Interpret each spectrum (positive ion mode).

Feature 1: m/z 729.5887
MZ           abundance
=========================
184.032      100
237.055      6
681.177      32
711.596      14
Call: C41H82N2O6P+; most likely C41H81N2O6P as [M+H]+. No structure assigned. tR 18.4 min.

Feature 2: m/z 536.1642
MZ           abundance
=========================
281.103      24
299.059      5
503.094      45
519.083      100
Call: Likely siloxane background ion. A better scan would help confirm this. tR 18.5 min.

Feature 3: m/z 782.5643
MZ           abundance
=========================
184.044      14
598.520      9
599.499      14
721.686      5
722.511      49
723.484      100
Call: Tentative composition C44H81NO8P+. A better scan would help confirm this. tR 18.9 min.

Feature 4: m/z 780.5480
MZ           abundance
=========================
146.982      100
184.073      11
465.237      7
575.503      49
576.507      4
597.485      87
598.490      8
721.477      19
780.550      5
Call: C42H80NNaO8P+; most likely C42H80NO8P as [M+Na]+. No structure assigned. tR 18.9 min.
Annotated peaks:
- 780.550 precursor
- 721.477 C39H71NaO8P+ loss of C3H9N
- 465.237 C23H39NaO6P+
- 146.982 C2H5NaO4P+

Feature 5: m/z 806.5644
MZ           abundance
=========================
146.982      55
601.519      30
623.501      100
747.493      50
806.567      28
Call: Tentative composition C44H82NNaO8P+. Likely class: Glycerophospholipids. tR 19.0 min.
Annotated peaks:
- 806.567 precursor
- 747.493 C41H73NaO8P+ loss of C3H9N
- 146.982 C2H5NaO4P+

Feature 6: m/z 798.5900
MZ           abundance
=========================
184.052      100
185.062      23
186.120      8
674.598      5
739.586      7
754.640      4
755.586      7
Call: A weak lead: PE 40:4, C45H82NO8P, [M+H]+. What was isolated is the M+2 isotope of that ion. tR 19.6 min.

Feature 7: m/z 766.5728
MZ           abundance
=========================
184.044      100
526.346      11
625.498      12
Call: Tentative composition C44H81NO7P+. tR 19.6 min.
Annotated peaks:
- 625.498 C37H70O5P+ loss of C7H11NO2

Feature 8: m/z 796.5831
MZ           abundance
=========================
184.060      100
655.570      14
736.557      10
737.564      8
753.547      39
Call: Tentative composition C45H83NO8P+. tR 19.7 min.
Annotated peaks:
- 184.060 C8H10NO4+

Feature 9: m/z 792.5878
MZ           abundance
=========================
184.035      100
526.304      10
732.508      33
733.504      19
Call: Tentative composition C46H83NO7P+. A better scan would help confirm this. tR 19.7 min.

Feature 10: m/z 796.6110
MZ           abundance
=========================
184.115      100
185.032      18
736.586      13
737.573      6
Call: Tentative composition C46H85NO7P+. What was isolated is the M+2 isotope of that ion. tR 19.9 min.

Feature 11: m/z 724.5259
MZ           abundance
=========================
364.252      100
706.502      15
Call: Tentative composition C41H75NO7P+. tR 20.0 min.

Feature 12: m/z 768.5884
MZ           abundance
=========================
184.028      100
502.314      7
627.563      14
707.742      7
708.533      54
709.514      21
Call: A weak lead: PC O-36:4, C44H82NO7P, [M+H]+. tR 20.0 min.
Annotated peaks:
- 709.514 C41H74O7P+ loss of C3H9N
- 708.533 C41H75NO6P+ loss of C3H8O
- 184.028 C8H9O3P+•

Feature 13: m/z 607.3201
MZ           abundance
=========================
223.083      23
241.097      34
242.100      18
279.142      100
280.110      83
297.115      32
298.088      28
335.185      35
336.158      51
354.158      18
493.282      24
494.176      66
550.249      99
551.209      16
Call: Tentative composition C33H51O6P2+. What was isolated is the M+2 isotope of that ion. tR 20.2 min.

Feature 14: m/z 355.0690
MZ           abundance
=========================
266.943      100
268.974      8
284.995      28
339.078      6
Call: Likely siloxane background ion. A better scan would help confirm this. tR 20.4 min.

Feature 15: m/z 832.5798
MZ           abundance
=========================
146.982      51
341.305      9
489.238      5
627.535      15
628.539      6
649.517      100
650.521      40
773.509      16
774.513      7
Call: Tentative composition C46H84NNaO8P+. Likely class: Glycerophospholipids. tR 20.5 min.
Annotated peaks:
- 773.509 C43H75NaO8P+ loss of C3H9N
- 489.238 C25H39NaO6P+
- 341.305 C21H41O3+
- 146.982 C2H5NaO4P+

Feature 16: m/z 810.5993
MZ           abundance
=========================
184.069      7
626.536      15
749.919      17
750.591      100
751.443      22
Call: Tentative composition C46H85NO8P+. tR 20.8 min.

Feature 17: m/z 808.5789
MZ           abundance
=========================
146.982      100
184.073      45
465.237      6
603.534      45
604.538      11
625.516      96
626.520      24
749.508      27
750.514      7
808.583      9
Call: Composition C44H84NNaO8P+; not identified further. tR 20.8 min.
Annotated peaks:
- 808.583 precursor
- 749.508 C41H75NaO8P+ loss of C3H9N
- 465.237 C23H39NaO6P+
- 146.982 C2H5NaO4P+

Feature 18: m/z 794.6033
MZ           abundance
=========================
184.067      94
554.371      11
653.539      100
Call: A weak lead: PC 38:3, C46H86NO8P, [M+H-H2O]+. A better scan would help confirm this. tR 20.9 min.
Annotated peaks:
- 554.371 C31H55O6P+•

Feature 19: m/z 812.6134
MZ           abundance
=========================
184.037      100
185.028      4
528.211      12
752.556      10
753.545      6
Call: Probably PC 38:3, C46H86NO8P, as [M+H]+. A better scan would help confirm this. tR 20.9 min.
Annotated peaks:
- 753.545 C43H78O8P+ loss of C3H9N
- 752.556 C43H79NO7P+ loss of C3H8O
- 184.037 C4H11NO5P+

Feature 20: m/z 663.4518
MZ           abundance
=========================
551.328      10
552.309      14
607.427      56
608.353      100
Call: Composition C42H64O4P+; not identified further. A better scan would help confirm this. Some main peaks are unassigned, so the spectrum may be mixed. tR 21.0 min.

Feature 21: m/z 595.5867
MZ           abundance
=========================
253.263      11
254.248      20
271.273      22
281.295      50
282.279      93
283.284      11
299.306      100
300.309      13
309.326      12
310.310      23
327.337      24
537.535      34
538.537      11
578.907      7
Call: Candidate ion formulas, none certain: C36H75N4O2+ 0.18. tR 21.2 min.

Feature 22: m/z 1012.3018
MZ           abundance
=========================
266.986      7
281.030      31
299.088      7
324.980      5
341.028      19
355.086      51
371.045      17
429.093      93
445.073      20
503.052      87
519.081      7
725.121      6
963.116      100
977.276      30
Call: Likely siloxane background ion. A better scan would help confirm this. tR 21.5 min.

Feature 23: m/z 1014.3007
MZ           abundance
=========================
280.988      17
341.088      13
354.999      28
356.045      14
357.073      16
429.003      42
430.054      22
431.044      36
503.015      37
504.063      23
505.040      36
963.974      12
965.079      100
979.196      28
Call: Likely siloxane background ion. A better scan would help confirm this. tR 21.5 min.

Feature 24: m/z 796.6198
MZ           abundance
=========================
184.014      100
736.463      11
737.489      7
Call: Tentative composition C46H87NO7P+. tR 21.7 min.

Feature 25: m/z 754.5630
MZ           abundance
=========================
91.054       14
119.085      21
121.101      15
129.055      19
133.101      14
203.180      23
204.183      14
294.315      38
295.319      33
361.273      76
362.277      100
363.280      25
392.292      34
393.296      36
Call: Fragments with one fitting formula: 133.101 C10H13+, 129.055 C6H9O3+, 121.101 C9H13+, 119.085 C9H11+, 91.054 C7H7+. tR 21.7 min.

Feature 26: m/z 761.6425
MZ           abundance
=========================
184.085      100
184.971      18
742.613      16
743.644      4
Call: Probably SM 38:1;O2, C43H87N2O6P, as [M+H]+. What was isolated is the M+2 isotope of that ion. tR 21.9 min.

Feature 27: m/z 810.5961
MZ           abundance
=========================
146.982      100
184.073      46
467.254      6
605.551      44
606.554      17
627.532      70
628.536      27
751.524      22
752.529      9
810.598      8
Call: Composition C44H86NNaO8P+; not identified further. A better scan would help confirm this. tR 21.9 min.
Annotated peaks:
- 810.598 precursor
- 751.524 C41H77NaO8P+ loss of C3H9N
- 605.551 C39H73O4+
- 467.254 C23H41NaO6P+
- 146.982 C2H5NaO4P+

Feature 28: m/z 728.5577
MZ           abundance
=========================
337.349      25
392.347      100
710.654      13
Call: Tentative composition C41H79NO7P+. A better scan would help confirm this. tR 21.9 min.

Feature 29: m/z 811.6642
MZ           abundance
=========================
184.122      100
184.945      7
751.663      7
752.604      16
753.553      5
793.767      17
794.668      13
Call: Tentative composition C47H92N2O6P+. A better scan would help confirm this. tR 22.0 min.

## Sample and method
Source: Homo sapiens
Sample: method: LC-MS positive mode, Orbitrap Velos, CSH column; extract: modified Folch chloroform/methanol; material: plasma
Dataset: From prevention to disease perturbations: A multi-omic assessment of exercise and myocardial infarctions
